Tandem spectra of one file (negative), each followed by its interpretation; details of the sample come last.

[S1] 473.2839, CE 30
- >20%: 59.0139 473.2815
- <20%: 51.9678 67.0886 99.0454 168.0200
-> Not annotated. The spectrum may be mixed. RT 13.4 min.

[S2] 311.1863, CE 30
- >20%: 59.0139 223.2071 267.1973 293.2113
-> Tentative composition C17H27O5-. Confidence 0.69. The spectrum may be mixed. RT 13.4 min.
Peaks:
267.1973 C16H27O3- loss of CO2
223.2071 C15H27O- loss of C2O4
59.0139 C2H3O2-

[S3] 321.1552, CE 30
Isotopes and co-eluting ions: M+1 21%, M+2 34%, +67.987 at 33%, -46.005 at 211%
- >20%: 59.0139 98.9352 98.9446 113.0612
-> Tentative composition C14H25O8-. Confidence 0.90. RT 13.4 min.
Peaks:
113.0612 C6H9O2-
59.0139 C2H3O2-

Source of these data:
Mass spectrometer: Thermo Orbitrap ID-X Tribrid
Preparation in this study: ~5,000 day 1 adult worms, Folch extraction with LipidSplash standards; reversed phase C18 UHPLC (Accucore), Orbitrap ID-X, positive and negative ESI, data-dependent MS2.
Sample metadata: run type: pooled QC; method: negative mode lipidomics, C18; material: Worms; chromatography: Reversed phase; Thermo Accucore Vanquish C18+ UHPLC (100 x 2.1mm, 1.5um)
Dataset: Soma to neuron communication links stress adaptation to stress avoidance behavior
